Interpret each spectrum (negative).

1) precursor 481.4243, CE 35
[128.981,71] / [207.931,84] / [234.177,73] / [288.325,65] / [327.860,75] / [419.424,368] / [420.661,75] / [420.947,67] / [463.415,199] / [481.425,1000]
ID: Tentative composition C30H57O4-. (p = 0.65) The spectrum may be mixed. Observed at 3.8 min.
Assigned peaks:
419.424 = C29H55O- (CH2O3 lost)
463.415 = C30H55O3- (H2O lost)
481.425 = C30H57O4- precursor
Candidates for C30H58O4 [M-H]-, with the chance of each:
0.31 Equisetolic acid, O=C(O)CCCCCCCCCCCCCCCCCCCCCCCCCCCCC(=O)O
0.08 13,14-Dimethyloctacosanedioic acid, CC(CCCCCCCCCCCCCC(=O)O)C(C)CCCCCCCCCCCC(=O)O
0.06 2-ethyl-2,3-dihexylhexadecanedioic acid, CCCCCCC(CCCCCCCCCCCCC(=O)O)C(CC)(CCCCCC)C(=O)O
0.55 none of these

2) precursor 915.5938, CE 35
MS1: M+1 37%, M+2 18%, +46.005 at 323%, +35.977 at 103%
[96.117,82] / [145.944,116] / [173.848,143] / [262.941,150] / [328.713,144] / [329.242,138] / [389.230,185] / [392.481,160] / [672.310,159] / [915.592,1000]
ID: Tentative composition C56H83O10-. Another ion of the same compound would help confirm this. Observed at 3.7 min.

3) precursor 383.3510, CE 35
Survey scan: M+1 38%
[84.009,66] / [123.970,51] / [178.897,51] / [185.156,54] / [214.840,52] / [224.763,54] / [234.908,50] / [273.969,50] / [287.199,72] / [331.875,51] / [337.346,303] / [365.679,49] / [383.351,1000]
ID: The ion is C24H47O3-. A better scan would help confirm this. Observed at 3.8 min.

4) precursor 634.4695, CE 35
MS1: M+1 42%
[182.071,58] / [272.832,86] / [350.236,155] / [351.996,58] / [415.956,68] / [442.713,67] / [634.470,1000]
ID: Tentative composition C34H68NO7S-. Another ion of the same compound would help confirm this. Observed at 3.7 min.

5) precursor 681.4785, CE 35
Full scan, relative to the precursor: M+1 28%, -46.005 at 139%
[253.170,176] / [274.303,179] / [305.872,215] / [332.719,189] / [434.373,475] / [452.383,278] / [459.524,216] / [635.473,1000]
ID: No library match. No confident formula. Mass differences fit CH2O2 to 635.473. Observed at 3.7 min.

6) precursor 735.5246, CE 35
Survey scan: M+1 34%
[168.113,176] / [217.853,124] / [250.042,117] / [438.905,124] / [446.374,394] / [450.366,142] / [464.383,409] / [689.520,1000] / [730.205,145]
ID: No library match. No confident formula. Mass differences fit CH2O2 to 689.520. Observed at 3.8 min.

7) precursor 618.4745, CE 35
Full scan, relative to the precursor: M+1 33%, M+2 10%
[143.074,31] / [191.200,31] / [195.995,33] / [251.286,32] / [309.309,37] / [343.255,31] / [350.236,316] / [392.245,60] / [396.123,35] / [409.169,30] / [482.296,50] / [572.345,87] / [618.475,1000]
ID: Tentative composition C34H68NO6S-. Class: Fatty Acyls. A better scan would help confirm this. (p = 0.76). Observed at 3.8 min.
Assigned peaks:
350.236 = C17H36NO4S-
392.245 = C19H38NO5S-
618.475 = C34H68NO6S- precursor

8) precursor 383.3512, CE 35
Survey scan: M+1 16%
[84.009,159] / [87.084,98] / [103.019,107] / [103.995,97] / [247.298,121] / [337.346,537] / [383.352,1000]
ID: Tentative composition C24H47O3-. Observed at 3.7 min.

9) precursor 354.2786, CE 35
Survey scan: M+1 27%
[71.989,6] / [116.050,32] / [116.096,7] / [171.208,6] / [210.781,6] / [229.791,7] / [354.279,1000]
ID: Likely formula C24H37NO ([M-H]-, ion C24H36NO-). A better scan would help confirm this. (p = 0.88). Observed at 3.8 min.
Assigned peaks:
116.050 = C8H6N-
354.279 = C24H36NO- precursor

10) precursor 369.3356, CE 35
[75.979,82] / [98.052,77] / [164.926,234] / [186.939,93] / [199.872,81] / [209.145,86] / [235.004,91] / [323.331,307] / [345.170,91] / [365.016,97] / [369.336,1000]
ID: The ion is C23H45O3-. A better scan would help confirm this. The spectrum may be mixed. Observed at 3.7 min.

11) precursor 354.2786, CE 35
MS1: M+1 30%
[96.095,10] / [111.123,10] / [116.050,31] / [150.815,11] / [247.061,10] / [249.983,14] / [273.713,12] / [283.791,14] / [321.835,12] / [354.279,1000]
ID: The ion is C24H36NO-. A better scan would help confirm this. Observed at 3.7 min.

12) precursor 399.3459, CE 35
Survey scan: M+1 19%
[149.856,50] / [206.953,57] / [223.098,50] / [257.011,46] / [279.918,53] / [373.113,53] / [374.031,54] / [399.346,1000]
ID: The ion is C24H47O4-. A better scan would help confirm this. Observed at 3.7 min.

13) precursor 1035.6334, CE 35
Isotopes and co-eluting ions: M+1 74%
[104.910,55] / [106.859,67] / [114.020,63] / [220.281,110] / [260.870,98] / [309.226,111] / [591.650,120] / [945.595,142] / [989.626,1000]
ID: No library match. No confident formula. Mass differences fit CH2O2 to 989.626. Observed at 3.8 min.

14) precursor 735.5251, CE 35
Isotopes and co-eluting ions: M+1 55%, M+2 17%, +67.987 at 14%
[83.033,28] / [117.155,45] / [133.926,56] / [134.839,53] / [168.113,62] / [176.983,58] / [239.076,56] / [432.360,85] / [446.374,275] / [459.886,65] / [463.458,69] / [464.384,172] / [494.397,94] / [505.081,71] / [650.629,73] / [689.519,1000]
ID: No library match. Ranked ion formulas (unconfirmed): C40H71N4O8- 0.28. Mass differences fit CH2O2 to 689.519. Observed at 3.7 min.

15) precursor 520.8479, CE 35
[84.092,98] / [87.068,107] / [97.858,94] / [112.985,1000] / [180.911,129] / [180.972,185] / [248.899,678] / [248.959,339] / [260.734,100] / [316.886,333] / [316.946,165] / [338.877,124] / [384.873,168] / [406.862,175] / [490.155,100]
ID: Reads as inorganic or metal-containing ion. (p = 0.80) The spectrum may be mixed. Observed at 3.8 min.

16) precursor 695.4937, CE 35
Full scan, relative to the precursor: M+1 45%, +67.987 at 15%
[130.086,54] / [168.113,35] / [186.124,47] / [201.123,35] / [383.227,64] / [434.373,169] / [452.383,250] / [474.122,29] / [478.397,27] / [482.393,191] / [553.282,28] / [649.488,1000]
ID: Tentative composition C37H67N4O8-. (p = 0.62). Observed at 3.8 min.
Assigned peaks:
130.086 = C6H12NO2-
186.124 = C8H16N3O2-
383.227 = C18H31N4O5-
434.373 = C26H48N3O2-
452.383 = C26H50N3O3-
482.393 = C27H52N3O4-
649.488 = C36H65N4O6- (CH2O2 lost)

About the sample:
Sample origin: Homo sapiens
Acquired on: Obitrap ID-X Tribrid
Decomposition stage: Skeletonised
Material: tibial bone
Time: 834 days post-mortem
Method: HILIC, negative ESI, metabolomics
Clinical group: deceased body donor
Study: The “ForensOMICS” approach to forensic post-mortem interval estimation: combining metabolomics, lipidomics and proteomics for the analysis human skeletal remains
